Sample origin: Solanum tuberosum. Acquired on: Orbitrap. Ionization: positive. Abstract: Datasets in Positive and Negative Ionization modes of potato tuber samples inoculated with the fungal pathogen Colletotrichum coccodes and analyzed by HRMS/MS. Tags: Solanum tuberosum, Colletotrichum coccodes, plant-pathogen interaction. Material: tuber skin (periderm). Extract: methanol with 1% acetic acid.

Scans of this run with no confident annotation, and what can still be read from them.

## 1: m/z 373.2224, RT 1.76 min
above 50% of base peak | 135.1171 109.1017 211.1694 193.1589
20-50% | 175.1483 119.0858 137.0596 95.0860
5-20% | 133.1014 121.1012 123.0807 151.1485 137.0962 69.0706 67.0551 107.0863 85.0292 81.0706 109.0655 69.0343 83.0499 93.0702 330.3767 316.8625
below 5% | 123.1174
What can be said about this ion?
C19H33O7+; most likely C19H32O7 as [M+H]+. No structure assigned.
Annotated peaks: 211.1694: C13H23O2+; 193.1589: C13H21O+; 175.1483: C13H19+; 151.1485: C11H19+; 137.0962: C9H13O+; 137.0596: C8H9O2+; 135.1171: C10H15+; 133.1014: C10H13+; 123.1174: C9H15+; 123.0807: C8H11O+; 121.1012: C9H13+; 119.0858: C9H11+; 109.1017: C8H13+; 109.0655: C7H9O+; 107.0863: C8H11+; 95.0860: C7H11+; 93.0702: C7H9+; 85.0292: C4H5O2+; 83.0499: C5H7O+; 81.0706: C6H9+; 69.0706: C5H9+; 69.0343: C4H5O+; 67.0551: C5H7+
Ranked candidates for C19H32O7 [M+H]+: CC1=CC(=O)CC(C)(C)C1CCC(C)OC1OC(CO)C(O)C(O)C1O, p=0.12; other, p=0.88

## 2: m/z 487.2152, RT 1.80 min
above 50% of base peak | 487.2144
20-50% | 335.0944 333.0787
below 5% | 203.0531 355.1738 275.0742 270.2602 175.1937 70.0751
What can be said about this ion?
[M+Na]+ of C21H36O11; a weak lead is C=CC(C)(CCC=C(C)CO)OC1OC(COC2OCC(O)C(O)C2O)C(O)C(O)C1O or something close to it.
Annotated peaks: 487.2144: C21H36NaO11+ (precursor); 355.1738: C16H28NaO7+; 335.0944: C11H20NaO10+; 333.0787: C11H18NaO10+; 275.0742: C9H16NaO8+; 203.0531: C6H12NaO6+
Ranked candidates for C21H36O11 [M+Na]+: C=CC(C)(CCC=C(C)CO)OC1OC(COC2OCC(O)C(O)C2O)C(O)C(O)C1O, p=0.17; other, p=0.83

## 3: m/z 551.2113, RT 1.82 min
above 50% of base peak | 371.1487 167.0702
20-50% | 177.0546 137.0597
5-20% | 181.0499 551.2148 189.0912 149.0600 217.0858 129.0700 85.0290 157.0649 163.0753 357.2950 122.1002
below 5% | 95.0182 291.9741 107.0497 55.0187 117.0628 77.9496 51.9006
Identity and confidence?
C27H35O12+; most likely C27H34O12 as [M+H]+. No structure assigned.
Annotated peaks: 551.2148: C27H35O12+ (precursor); 371.1487: C21H23O6+; 217.0858: C13H13O3+; 189.0912: C12H13O2+; 181.0499: C9H9O4+; 177.0546: C10H9O3+; 167.0702: C9H11O3+; 163.0753: C10H11O2+; 157.0649: C11H9O+; 149.0600: C9H9O2+; 137.0597: C8H9O2+; 129.0700: C10H9+; 107.0497: C7H7O+; 85.0290: C4H5O2+; 55.0187: C3H3O+
Ranked candidates for C27H34O12 [M+H]+: COc1cc(CC2COC(=O)C2Cc2cc(OC)c(O)c(OC)c2)ccc1OC1OC(CO)C(O)C(O)C1O (in silico), p=0.06; COc1cc(CC2COC(=O)C2Cc2cc(OC)c(OC3OC(CO)C(O)C(O)C3O)c(OC)c2)ccc1O (in silico), p=0.04; other, p=0.90

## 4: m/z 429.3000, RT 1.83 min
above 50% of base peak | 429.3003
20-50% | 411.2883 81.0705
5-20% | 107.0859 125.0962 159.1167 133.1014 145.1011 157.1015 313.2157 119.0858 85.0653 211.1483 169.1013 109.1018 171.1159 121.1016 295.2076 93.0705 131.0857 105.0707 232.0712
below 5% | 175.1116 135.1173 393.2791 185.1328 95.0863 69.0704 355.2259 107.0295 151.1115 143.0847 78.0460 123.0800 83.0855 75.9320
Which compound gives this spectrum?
Ion formula C27H41O4+; adduct and structure open.
Annotated peaks: 429.3003: C27H41O4+ (precursor); 393.2791: C27H37O2+ (loss of 2 H2O); 313.2157: C21H29O2+; 211.1483: C16H19+; 185.1328: C14H17+; 175.1116: C12H15O+; 169.1013: C13H13+; 159.1167: C12H15+; 157.1015: C12H13+; 151.1115: C10H15O+; 145.1011: C11H13+; 135.1173: C10H15+; 133.1014: C10H13+; 131.0857: C10H11+; 125.0962: C8H13O+; 123.0800: C8H11O+; 121.1016: C9H13+; 119.0858: C9H11+; 109.1018: C8H13+; 107.0859: C8H11+; 105.0707: C8H9+; 95.0863: C7H11+; 93.0705: C7H9+; 85.0653: C5H9O+; 83.0855: C6H11+; 81.0705: C6H9+; 78.0460: C6H6+•; 69.0704: C5H9+

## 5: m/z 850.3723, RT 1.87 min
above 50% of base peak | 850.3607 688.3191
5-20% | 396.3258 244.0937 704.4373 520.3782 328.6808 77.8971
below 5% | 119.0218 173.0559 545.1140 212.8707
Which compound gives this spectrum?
Mass differences fit C6H10O5 to 688.3191. Small ions: 173.0559 C6H9N2O4+. No confident formula. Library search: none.

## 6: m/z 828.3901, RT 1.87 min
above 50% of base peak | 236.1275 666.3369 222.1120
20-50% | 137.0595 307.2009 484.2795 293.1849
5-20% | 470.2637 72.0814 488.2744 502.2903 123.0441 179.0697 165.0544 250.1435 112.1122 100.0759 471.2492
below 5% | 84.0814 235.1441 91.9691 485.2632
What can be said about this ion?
Mass differences fit C6H10O5 to 666.3369. Small ions: 123.0441 C7H7O2+, 112.1122 C7H14N+, 100.0759 C5H10NO+, 72.0814 C4H10N+. No confident formula. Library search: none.

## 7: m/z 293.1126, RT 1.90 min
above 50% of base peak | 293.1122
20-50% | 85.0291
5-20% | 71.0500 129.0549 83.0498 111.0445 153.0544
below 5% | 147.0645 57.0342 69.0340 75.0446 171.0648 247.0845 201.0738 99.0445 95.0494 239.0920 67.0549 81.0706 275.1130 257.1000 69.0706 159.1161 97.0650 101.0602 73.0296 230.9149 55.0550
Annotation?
Small ions: 129.0549 C6H9O3+, 111.0445 C6H7O2+, 99.0445 C5H7O2+, 95.0494 C6H7O+, 85.0291 C4H5O2+, 83.0498 C5H7O+, 81.0706 C6H9+, 75.0446 C3H7O2+, 69.0340 C4H5O+, 67.0549 C5H7+, 57.0342 C3H5O+. No confident formula. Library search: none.

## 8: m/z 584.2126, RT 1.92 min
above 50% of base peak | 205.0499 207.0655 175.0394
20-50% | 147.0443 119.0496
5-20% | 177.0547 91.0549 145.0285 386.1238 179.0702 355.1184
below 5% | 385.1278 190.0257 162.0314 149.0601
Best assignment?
C30H34NO11+; most likely C30H30O11 as [M+NH4]+. No structure assigned.
Annotated peaks: 386.1238: C20H20NO7+; 385.1278: C21H21O7+; 355.1184: C20H19O6+; 207.0655: C11H11O4+; 205.0499: C11H9O4+; 179.0702: C10H11O3+; 177.0547: C10H9O3+; 175.0394: C10H7O3+; 147.0443: C9H7O2+; 145.0285: C9H5O2+; 119.0496: C8H7O+; 91.0549: C7H7+
Ranked candidates for C30H30O11 [M+NH4]+: COc1cc(C(Oc2ccc(C=CC(=O)O)cc2)C(CO)Oc2c(OC)cc(C=CC(=O)O)cc2OC)ccc1O (in silico), p=0.17; other, p=0.83

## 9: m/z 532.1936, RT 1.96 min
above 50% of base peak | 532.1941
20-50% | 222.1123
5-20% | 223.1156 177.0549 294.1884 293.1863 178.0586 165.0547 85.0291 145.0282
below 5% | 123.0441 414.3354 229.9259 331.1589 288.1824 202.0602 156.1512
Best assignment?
[M+Na]+ of C28H31NO8, probably Erythro-canabisine H, COc1cc(C(O)C(CO)Oc2ccc(C=CC(=O)NCCc3ccc(O)cc3)cc2OC)ccc1O. This ion alone may not settle the call.
Annotated peaks: 532.1941: C28H31NNaO8+ (precursor); 222.1123: C12H16NO3+; 202.0602: C10H11NaO3+•; 177.0549: C10H9O3+ feruloyl acylium; 165.0547: C9H9O3+; 145.0282: C9H5O2+; 123.0441: C7H7O2+; 85.0291: C4H5O2+

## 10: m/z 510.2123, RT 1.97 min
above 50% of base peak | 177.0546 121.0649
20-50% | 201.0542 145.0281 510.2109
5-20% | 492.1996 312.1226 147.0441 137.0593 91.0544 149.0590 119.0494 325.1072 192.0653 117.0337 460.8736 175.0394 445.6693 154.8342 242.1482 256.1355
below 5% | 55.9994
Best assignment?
[M+H]+ of C28H31NO8, probably Erythro-canabisine H, COc1cc(C(O)C(CO)Oc2ccc(C=CC(=O)NCCc3ccc(O)cc3)cc2OC)ccc1O.
Annotated peaks: 510.2109: C28H32NO8+ (precursor); 325.1072: C19H17O5+; 312.1226: C18H18NO4+; 201.0542: C12H9O3+; 192.0653: C10H10NO3+; 177.0546: C10H9O3+ feruloyl acylium; 175.0394: C10H7O3+; 147.0441: C9H7O2+ coumaroyl acylium; 145.0281: C9H5O2+; 137.0593: C8H9O2+; 121.0649: C8H9O+; 119.0494: C8H7O+; 117.0337: C8H5O+; 91.0544: C7H7+ benzyl/tropylium
Ranked candidates for C28H31NO8 [M+H]+: Erythro-canabisine H, COc1cc(C(O)C(CO)Oc2ccc(C=CC(=O)NCCc3ccc(O)cc3)cc2OC)ccc1O, p=0.74; other, p=0.26

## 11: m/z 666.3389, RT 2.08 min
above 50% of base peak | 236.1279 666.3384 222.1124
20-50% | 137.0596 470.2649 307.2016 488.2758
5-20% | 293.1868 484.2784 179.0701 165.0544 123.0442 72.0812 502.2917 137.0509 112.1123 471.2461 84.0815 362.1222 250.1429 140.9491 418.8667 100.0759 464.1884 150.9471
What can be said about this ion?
C36H48N3O9+; most likely C36H47N3O9 as [M+H]+. No structure assigned.
Annotated peaks: 666.3384: C36H48N3O9+ (precursor); 502.2917: C27H40N3O6+; 488.2758: C26H38N3O6+; 484.2784: C24H40N2O8+•; 470.2649: C26H36N3O5+; 307.2016: C17H27N2O3+; 293.1868: C16H25N2O3+; 236.1279: C13H18NO3+; 222.1124: C12H16NO3+; 179.0701: C10H11O3+; 165.0544: C9H9O3+; 137.0596: C8H9O2+; 123.0442: C7H7O2+; 112.1123: C7H14N+; 100.0759: C5H10NO+; 84.0815: C5H10N+; 72.0812: C4H10N+
Ranked candidates for C36H47N3O9 [M+H]+: COc1cc(CCC(=O)NCCCCN(CCCNC(=O)CCc2ccc(O)c(OC)c2)C(=O)CCc2ccc(O)c(O)c2)ccc1O (in silico), p=0.08; COc1cc(CCC(=O)NCCCN(CCCCNC(=O)CCc2ccc(O)c(O)c2)C(=O)CCc2ccc(O)c(OC)c2)ccc1O (in silico), p=0.03; other, p=0.89

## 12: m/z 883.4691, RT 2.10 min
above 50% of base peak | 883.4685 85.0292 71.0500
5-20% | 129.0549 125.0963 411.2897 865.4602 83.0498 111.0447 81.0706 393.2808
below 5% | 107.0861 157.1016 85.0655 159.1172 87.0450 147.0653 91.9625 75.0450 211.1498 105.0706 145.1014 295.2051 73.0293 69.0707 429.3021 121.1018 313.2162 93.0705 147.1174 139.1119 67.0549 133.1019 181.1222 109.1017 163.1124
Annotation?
Ion formula probably C45H71O17+. This ion alone may not settle the call.
Annotated peaks: 883.4685: C45H71O17+ (precursor); 865.4602: C45H69O16+ (loss of H2O); 411.2897: C27H39O3+; 393.2808: C27H37O2+; 295.2051: C21H27O+; 159.1172: C12H15+; 157.1016: C12H13+; 147.0653: C6H11O4+; 145.1014: C11H13+; 129.0549: C6H9O3+; 125.0963: C8H13O+; 111.0447: C6H7O2+; 107.0861: C8H11+; 105.0706: C8H9+; 87.0450: C4H7O2+; 85.0655: C5H9O+; 85.0292: C4H5O2+; 83.0498: C5H7O+; 81.0706: C6H9+; 75.0450: C3H7O2+; 73.0293: C3H5O2+; 71.0500: C4H7O+; 69.0707: C5H9+

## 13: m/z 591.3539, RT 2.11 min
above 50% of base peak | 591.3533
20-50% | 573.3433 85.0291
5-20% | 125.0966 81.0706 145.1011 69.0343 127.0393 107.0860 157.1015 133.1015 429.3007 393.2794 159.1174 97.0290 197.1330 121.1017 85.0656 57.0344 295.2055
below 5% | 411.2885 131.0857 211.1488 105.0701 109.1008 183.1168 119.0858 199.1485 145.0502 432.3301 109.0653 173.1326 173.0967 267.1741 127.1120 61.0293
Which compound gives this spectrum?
C33H51O9+; most likely C33H50O9 as [M+H]+. No structure assigned.
Annotated peaks: 591.3533: C33H51O9+ (precursor); 573.3433: C33H49O8+ (loss of H2O); 429.3007: C27H41O4+; 411.2885: C27H39O3+; 393.2794: C27H37O2+; 295.2055: C21H27O+; 267.1741: C19H23O+; 211.1488: C16H19+; 199.1485: C15H19+; 197.1330: C15H17+; 183.1168: C14H15+; 173.1326: C13H17+; 173.0967: C12H13O+; 159.1174: C12H15+; 157.1015: C12H13+; 145.1011: C11H13+; 145.0502: C6H9O4+; 133.1015: C10H13+; 131.0857: C10H11+; 127.1120: C8H15O+; 127.0393: C6H7O3+; 125.0966: C8H13O+; 121.1017: C9H13+; 119.0858: C9H11+; 109.1008: C8H13+; 109.0653: C7H9O+; 107.0860: C8H11+; 105.0701: C8H9+; 97.0290: C5H5O2+; 85.0656: C5H9O+; 85.0291: C4H5O2+; 81.0706: C6H9+; 69.0343: C4H5O+; 61.0293: C2H5O2+; 57.0344: C3H5O+

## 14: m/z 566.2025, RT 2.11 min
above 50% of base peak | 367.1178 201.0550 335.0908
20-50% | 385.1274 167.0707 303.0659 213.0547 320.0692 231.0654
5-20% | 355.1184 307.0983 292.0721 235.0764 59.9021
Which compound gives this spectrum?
Ion formula probably C30H32NO10+.
Annotated peaks: 385.1274: C21H21O7+; 367.1178: C21H19O6+; 355.1184: C20H19O6+; 335.0908: C20H15O5+; 320.0692: C19H12O5+•; 307.0983: C19H15O4+; 303.0659: C19H11O4+; 235.0764: C16H11O2+; 231.0654: C13H11O4+; 213.0547: C13H9O3+; 201.0550: C12H9O3+; 167.0707: C9H11O3+

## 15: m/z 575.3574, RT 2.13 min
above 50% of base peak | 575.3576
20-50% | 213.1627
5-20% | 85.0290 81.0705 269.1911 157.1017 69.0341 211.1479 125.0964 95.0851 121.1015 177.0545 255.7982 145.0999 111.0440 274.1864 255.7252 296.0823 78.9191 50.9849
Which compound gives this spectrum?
Ion formula probably C33H51O8+. This scan alone may not settle the call.
Annotated peaks: 575.3576: C33H51O8+ (precursor); 269.1911: C19H25O+; 211.1479: C16H19+; 177.0545: C10H9O3+; 157.1017: C12H13+; 125.0964: C8H13O+; 121.1015: C9H13+; 111.0440: C6H7O2+; 95.0851: C7H11+; 85.0290: C4H5O2+; 81.0705: C6H9+; 69.0341: C4H5O+

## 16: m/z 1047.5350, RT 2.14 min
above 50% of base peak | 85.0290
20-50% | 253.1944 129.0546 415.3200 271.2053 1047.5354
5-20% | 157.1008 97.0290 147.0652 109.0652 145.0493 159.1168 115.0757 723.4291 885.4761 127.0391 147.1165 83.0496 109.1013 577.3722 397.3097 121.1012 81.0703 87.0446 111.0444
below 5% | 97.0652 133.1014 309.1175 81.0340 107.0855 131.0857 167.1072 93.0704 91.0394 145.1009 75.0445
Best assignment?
C51H83O22+; most likely C51H84O23 as [M+H-H2O]+. No structure assigned.
Annotated peaks: 1047.5354: C51H83O22+ (precursor); 415.3200: C27H43O3+; 397.3097: C27H41O2+; 309.1175: C12H21O9+; 271.2053: C19H27O+; 159.1168: C12H15+; 157.1008: C12H13+; 147.1165: C11H15+; 147.0652: C6H11O4+; 145.0493: C6H9O4+; 133.1014: C10H13+; 131.0857: C10H11+; 129.0546: C6H9O3+; 127.0391: C6H7O3+; 121.1012: C9H13+; 115.0757: C6H11O2+; 111.0444: C6H7O2+; 109.1013: C8H13+; 109.0652: C7H9O+; 107.0855: C8H11+; 97.0652: C6H9O+; 97.0290: C5H5O2+; 87.0446: C4H7O2+; 85.0290: C4H5O2+; 83.0496: C5H7O+; 81.0703: C6H9+; 81.0340: C5H5O+
Ranked candidates for C51H84O23 [M+H-H2O]+: CC(CCC1(O)OC2CC3C4CC=C5CC(OC6OC(COC7OC(CO)C(O)C(O)C7O)C(O)C(O)C6OC6OC(C)C(O)C(O)C6O)CCC5(C)C4CCC3(C)C2C1C)COC1OC(CO)C(O)C(O)C1O, p=0.07; Protodeltonin, CC(CCC1(O)OC2CC3C4CC=C5CC(OC6OC(CO)C(OC7OC(CO)C(O)C(O)C7O)C(O)C6OC6OC(C)C(O)C(O)C6O)CCC5(C)C4CCC3(C)C2C1C)COC1OC(CO)C(O)C(O)C1O, p=0.04; other, p=0.89
